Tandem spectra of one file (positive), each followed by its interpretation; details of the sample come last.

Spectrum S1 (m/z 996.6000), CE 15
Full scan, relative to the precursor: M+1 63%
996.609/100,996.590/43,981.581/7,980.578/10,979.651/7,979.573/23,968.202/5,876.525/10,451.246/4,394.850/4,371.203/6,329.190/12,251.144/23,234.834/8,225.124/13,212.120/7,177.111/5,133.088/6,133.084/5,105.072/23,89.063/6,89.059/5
Mass differences fit NH3 to 979.573. Small ions: 89.059 C4H9O2+. Commonly read as 89.059 (polyethylene glycol unit), though other structures fit. Eluted at 21.3 min.

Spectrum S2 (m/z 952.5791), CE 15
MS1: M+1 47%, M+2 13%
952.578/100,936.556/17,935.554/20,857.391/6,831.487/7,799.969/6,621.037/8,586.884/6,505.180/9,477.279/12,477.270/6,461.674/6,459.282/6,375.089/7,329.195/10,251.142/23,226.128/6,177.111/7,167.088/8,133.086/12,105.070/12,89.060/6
Mass differences fit NH3 to 935.554. Small ions: 89.060 C4H9O2+. Commonly read as 89.060 (polyethylene glycol unit), though other structures fit. Eluted at 21.3 min.

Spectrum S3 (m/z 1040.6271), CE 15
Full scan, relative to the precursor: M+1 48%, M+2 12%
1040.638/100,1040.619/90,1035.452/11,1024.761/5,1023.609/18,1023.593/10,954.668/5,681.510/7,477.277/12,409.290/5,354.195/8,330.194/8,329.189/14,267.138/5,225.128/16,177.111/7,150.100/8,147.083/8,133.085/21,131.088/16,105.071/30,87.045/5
Mass differences fit NH3 to 1023.593. Small ions: 87.045 C4H7O2+. Eluted at 21.3 min.

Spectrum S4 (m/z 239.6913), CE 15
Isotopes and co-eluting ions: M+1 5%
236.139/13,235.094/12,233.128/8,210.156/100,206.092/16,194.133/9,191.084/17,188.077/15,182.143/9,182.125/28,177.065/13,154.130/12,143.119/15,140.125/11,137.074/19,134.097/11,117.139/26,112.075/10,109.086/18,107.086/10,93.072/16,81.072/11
Unassigned. Eluted at 21.2 min.

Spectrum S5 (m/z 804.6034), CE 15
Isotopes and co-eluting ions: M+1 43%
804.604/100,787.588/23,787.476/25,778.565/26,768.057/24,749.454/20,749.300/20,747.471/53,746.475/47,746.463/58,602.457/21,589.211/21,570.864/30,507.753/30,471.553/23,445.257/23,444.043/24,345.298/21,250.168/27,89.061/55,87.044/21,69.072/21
Small ions: 89.061 C4H9O2+, 87.044 C4H7O2+. Commonly read as 89.061 (polyethylene glycol unit), though other structures fit. Eluted at 21.2 min.

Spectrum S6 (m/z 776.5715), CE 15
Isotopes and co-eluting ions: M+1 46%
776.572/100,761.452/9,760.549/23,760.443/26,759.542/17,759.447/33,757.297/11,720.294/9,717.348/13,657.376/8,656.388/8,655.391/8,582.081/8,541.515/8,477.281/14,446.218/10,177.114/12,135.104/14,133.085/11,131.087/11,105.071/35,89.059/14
Mass differences fit NH3 to 759.542. Small ions: 89.059 C4H9O2+. Commonly read as 89.059 (polyethylene glycol unit), though other structures fit. Eluted at 21.3 min.

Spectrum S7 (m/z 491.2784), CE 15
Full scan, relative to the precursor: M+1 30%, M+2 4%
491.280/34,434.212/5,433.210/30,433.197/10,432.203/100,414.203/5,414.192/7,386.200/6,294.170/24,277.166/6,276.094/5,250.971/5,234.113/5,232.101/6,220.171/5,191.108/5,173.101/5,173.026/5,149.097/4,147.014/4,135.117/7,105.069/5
Mass differences fit C3H9N to 432.203. Small ions: 135.117 C10H15+. Eluted at 21.3 min.

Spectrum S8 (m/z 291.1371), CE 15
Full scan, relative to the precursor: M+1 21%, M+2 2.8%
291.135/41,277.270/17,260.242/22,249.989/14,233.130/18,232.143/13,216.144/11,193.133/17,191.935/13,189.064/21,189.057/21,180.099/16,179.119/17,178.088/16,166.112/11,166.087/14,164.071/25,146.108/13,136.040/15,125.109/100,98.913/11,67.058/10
Formula candidates: C12H23N2O4S+, score 0.13. Small ions: 125.109 C7H13N2+. Eluted at 21.2 min.

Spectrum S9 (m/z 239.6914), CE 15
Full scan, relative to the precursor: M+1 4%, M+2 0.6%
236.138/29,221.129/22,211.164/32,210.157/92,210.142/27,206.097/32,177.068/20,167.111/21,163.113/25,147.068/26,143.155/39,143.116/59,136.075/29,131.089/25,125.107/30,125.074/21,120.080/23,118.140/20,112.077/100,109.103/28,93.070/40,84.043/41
No annotation. Eluted at 21.4 min.

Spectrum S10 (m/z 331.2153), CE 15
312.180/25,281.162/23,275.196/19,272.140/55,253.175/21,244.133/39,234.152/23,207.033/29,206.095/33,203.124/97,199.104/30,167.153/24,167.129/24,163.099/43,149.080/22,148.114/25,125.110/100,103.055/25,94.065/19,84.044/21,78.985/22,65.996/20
Mass differences fit C3H9N to 272.140. Small ions: 94.065 C6H8N+. The spectrum may be mixed. Eluted at 21.4 min.

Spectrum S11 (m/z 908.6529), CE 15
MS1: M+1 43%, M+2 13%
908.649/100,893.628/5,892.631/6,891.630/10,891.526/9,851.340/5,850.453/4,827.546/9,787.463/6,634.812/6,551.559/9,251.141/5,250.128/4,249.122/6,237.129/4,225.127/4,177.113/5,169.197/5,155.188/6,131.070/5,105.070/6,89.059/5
Mass differences fit NH3 to 891.630. Small ions: 89.059 C4H9O2+. Commonly read as 89.059 (polyethylene glycol unit), though other structures fit. Eluted at 21.3 min.

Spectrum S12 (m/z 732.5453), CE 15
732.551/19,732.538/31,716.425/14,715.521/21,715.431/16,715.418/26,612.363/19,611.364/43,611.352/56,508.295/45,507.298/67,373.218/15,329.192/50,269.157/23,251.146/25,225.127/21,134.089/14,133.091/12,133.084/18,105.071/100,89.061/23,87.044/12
Ion formula probably C36H78NO13+. The call may need more than this one scan. The spectrum may be mixed. Eluted at 21.4 min.

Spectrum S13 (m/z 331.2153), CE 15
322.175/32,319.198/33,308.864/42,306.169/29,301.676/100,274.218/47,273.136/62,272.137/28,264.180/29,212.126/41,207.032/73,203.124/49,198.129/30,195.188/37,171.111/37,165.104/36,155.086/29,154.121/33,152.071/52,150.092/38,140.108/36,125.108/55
Small ions: 125.108 C7H13N2+. The spectrum may be mixed. Eluted at 21.4 min.

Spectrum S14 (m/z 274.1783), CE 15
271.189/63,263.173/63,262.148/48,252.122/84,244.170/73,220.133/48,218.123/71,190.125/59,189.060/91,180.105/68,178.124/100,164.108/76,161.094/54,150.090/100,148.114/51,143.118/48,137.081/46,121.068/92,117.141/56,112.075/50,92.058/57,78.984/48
Unknown. The spectrum may be mixed. Eluted at 21.2 min.

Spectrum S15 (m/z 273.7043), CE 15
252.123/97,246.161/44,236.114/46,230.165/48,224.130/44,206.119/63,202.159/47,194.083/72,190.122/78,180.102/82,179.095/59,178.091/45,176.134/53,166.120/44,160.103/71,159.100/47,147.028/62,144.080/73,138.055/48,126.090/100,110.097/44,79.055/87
Unassigned. The spectrum may be mixed. Eluted at 21.3 min.

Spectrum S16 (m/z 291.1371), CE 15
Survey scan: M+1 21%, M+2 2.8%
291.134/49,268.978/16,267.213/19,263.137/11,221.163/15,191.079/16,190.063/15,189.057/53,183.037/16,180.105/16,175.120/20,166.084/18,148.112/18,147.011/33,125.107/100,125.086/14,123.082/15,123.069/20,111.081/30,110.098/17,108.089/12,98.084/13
Formula candidates: C12H23N2O4S+, score 0.18. Small ions: 110.098 C7H12N+. Eluted at 21.2 min.

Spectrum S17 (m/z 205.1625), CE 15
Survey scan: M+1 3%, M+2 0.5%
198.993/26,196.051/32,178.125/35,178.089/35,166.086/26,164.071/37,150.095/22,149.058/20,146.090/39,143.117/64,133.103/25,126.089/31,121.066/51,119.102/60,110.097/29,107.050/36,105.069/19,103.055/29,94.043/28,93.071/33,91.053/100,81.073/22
Mass differences fit C3H9N to 146.090. Small ions: 146.090 C5H12N3O2+. Eluted at 21.2 min.

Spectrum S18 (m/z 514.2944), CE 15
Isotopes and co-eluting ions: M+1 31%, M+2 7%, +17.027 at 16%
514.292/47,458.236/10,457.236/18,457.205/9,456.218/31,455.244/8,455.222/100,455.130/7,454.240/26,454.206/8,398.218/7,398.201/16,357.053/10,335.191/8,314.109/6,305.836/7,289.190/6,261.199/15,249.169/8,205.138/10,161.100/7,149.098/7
Mass differences fit C3H9N to 455.222. Eluted at 21.2 min.

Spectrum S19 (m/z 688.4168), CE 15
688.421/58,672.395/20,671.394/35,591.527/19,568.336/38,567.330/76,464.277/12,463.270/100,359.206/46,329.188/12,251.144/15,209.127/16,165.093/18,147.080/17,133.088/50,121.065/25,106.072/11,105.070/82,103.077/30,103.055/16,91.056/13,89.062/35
Mass differences fit NH3 to 671.394. Small ions: 105.070 C8H9+. The spectrum may be mixed. Eluted at 21.4 min.

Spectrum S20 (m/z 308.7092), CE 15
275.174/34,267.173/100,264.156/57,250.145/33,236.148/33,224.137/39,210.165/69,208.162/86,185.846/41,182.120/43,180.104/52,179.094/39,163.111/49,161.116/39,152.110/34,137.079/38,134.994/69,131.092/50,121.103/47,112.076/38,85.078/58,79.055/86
Small ions: 79.055 C6H7+. The spectrum may be mixed. Eluted at 21.2 min.

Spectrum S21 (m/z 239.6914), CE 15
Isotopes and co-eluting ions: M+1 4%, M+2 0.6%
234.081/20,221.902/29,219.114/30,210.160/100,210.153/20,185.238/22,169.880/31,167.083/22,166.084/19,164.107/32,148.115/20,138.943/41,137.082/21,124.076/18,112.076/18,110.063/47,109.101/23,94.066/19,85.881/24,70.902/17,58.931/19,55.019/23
Unassigned. Eluted at 21.4 min.

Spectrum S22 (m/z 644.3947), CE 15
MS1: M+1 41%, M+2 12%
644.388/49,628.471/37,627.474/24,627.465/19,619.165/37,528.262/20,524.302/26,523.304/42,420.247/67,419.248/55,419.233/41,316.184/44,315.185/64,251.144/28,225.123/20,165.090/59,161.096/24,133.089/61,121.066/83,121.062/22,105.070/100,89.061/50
Small ions: 105.070 C8H9+, 89.061 C4H9O2+. Commonly read as 89.061 (polyethylene glycol unit), though other structures fit. Eluted at 21.4 min.

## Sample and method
MS platform: Waters SYNAPT G2-S
